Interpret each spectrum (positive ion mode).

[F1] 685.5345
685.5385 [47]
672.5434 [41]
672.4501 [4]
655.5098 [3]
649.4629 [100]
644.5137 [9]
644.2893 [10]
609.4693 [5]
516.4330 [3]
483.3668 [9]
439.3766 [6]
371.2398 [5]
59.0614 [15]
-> Best ion formula, uncertain: C38H73N2O8+. Another ion of the same compound would help confirm this. Some main peaks are unassigned, so the spectrum may be mixed. Eluted at 5.2 min.

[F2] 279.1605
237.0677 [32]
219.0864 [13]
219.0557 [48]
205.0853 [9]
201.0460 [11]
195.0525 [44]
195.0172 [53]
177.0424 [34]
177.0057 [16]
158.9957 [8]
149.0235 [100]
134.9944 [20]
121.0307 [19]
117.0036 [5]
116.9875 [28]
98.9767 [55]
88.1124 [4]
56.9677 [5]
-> Likely formula C16H22O4 ([M+H]+, ion C16H23O4+). Some main peaks are unassigned, so the spectrum may be mixed. Eluted at 5.2 min.

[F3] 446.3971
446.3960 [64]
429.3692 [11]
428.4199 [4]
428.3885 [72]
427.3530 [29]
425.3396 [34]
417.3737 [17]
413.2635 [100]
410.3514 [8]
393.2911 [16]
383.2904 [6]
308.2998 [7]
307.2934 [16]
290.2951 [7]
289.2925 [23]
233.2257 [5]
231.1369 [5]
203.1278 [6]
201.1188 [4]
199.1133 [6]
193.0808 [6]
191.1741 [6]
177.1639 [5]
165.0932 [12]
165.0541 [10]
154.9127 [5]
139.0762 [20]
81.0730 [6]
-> Best ion formula, uncertain: C29H52NO2+. This scan alone may not settle the call. Eluted at 5.1 min.

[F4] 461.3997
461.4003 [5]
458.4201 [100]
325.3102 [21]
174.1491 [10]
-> Best ion formula, uncertain: C30H53O3+. This scan alone may not settle the call. Some main peaks are unassigned, so the spectrum may be mixed. Eluted at 5.2 min.

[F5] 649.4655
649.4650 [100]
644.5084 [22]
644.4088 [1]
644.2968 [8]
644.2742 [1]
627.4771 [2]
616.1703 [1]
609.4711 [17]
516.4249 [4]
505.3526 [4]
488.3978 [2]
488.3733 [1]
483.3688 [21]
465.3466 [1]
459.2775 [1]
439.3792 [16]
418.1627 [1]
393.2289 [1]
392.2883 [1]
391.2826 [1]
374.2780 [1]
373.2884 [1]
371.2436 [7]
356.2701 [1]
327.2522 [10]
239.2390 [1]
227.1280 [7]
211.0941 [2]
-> Best ion formula, uncertain: C36H66NaO8+. Confidence 0.79. Eluted at 5.2 min.
Peak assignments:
  211.0941 = C9H16NaO4+
  227.1280 = C12H19O4+
  371.2436 = C20H35O6+
  439.3792 = C27H51O4+
  505.3526 = C28H50NaO6+
  649.4650 = C36H66NaO8+ precursor

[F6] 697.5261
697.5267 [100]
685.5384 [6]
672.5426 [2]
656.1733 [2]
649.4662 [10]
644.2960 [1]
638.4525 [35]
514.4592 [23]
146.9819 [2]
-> Likely formula C37H75N2O6P ([M+Na]+, ion C37H75N2NaO6P+). Confidence 0.84. Eluted at 5.2 min.
Peak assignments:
  146.9819 = C2H5NaO4P+
  638.4525 = C34H66NNaO6P+ loss of C3H9N
  697.5267 = C37H75N2NaO6P+ precursor

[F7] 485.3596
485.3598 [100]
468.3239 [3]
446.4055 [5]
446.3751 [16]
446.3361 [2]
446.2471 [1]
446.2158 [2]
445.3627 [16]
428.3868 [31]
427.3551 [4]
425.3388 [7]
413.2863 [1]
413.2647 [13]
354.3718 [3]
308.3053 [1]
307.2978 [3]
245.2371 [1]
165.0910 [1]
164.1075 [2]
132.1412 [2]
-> Best ion formula, uncertain: C29H50NaO4+. Another ion of the same compound would help confirm this. Confidence 0.61. Eluted at 5.1 min.
Peak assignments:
  165.0910 = C10H13O2+
  413.2647 = C24H38NaO4+ loss of C5H12
  425.3388 = C27H46NaO2+ loss of C2H4O2
  485.3598 = C29H50NaO4+ precursor

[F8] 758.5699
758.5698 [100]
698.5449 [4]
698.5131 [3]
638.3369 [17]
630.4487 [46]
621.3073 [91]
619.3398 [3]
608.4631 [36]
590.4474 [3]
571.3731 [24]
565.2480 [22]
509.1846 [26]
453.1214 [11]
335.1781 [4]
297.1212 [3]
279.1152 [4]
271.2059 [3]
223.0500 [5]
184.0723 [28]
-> Best ion formula, uncertain: C42H81NO8P+. Eluted at 5.2 min.

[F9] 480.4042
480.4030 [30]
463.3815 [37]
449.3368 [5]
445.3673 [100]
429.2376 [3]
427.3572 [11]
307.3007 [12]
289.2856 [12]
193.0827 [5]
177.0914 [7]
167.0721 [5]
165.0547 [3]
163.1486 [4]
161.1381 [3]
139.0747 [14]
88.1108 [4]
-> Likely formula C29H50O4 ([M+NH4]+, ion C29H54NO4+). Confidence 0.79. Eluted at 5.1 min.
Candidates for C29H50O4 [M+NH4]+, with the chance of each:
  Alpha-Tocospiro A, CC(=O)C1(O)C(C)=C(C)C(=O)C12CCC(C)(CCCC(C)CCCC(C)CCCC(C)C)O2 (18%)
  CC1=C(C)C(=O)C2(CCC(C)(O)CCCC(C)CCCC(C)CCCC(C)C)OC2(C)C1=O (12%)
  CC(=O)C12OC(C)(CCCC(C)CCCC(C)CCCC(C)C)CCC1(O)C(=O)C(C)=C2C (7%)
  not listed (63%)
Peak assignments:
  139.0747 = C8H11O2+
  163.1486 = C12H19+
  177.0914 = C11H13O2+
  307.3007 = C21H39O+
  427.3572 = C29H47O2+ loss of 2 H2O + NH3
  445.3673 = C29H49O3+ loss of H2O + NH3
  480.4030 = C29H54NO4+ precursor

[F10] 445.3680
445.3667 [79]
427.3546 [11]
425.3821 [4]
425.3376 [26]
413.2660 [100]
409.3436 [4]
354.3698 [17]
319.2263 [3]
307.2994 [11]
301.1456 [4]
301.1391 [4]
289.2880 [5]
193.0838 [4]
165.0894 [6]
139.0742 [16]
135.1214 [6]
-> Composition C29H49O3+; not identified further. This scan alone may not settle the call. Eluted at 5.1 min.

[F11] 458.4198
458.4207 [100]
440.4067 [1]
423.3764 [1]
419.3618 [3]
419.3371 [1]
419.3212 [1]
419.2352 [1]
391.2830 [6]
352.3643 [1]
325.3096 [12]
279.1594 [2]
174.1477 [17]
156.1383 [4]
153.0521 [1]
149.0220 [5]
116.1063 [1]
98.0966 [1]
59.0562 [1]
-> Best ion formula, uncertain: C27H56NO4+. Confidence 0.80. Eluted at 5.2 min.
Peak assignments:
  116.1063 = C6H14NO+
  156.1383 = C9H18NO+
  174.1477 = C9H20NO2+
  325.3096 = C21H41O2+
  440.4067 = C27H54NO3+ loss of H2O
  458.4207 = C27H56NO4+ precursor

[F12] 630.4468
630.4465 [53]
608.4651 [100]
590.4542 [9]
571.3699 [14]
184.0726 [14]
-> Best ion formula, uncertain: C32H66NNaO7P+. Some main peaks are unassigned, so the spectrum may be mixed. Eluted at 5.2 min.

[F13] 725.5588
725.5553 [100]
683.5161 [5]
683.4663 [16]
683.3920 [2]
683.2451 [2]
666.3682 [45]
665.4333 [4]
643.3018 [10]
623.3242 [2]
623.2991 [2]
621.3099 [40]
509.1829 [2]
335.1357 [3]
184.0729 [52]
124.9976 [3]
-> Likely formula C41H77N2O6P ([M+H]+, ion C41H78N2O6P+). Eluted at 5.1 min.

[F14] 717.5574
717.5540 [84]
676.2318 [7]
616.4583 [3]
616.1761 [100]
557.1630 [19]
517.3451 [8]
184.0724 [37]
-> Best ion formula, uncertain: C39H78N2O7P+. This scan alone may not settle the call. Eluted at 5.1 min.

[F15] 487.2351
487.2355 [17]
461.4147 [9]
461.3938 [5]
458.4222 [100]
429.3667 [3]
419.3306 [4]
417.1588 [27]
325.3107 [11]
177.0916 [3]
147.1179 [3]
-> Best ion formula, uncertain: C24H41O6P2+. This scan alone may not settle the call. Some main peaks are unassigned, so the spectrum may be mixed. Eluted at 5.2 min.

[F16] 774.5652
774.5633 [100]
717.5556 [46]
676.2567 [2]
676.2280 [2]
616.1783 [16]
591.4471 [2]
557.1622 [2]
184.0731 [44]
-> Best ion formula, uncertain: C42H81NO9P+. This scan alone may not settle the call. Eluted at 5.1 min.

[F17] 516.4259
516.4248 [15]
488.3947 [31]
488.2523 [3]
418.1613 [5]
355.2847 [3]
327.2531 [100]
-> Best ion formula, uncertain: C29H58NO6+. Class: Glycerolipids. Confidence 0.78. Eluted at 5.2 min.
Peak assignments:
  327.2531 = C19H35O4+
  488.3947 = C27H54NO6+ loss of C2H4
  516.4248 = C29H58NO6+ precursor

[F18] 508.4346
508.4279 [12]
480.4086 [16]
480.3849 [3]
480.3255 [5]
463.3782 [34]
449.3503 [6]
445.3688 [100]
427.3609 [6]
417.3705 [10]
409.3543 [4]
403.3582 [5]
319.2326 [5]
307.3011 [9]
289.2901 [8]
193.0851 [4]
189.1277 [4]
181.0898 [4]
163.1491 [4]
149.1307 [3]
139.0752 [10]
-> Neutral losses: C2H7N to 463.3782, C3H9NO2 to 417.3705. Candidate ion formulas, none certain: C31H58NO4+ (score 0.47, explains 69%). Eluted at 5.1 min.

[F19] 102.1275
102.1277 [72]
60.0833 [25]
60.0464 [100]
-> Best ion formula, uncertain: C6H16N+. Eluted at 5.1 min.

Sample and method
Species: Mus musculus
Material: plasma
Treatment: maternal Western diet plus BPA
Time: 10 months
Dataset: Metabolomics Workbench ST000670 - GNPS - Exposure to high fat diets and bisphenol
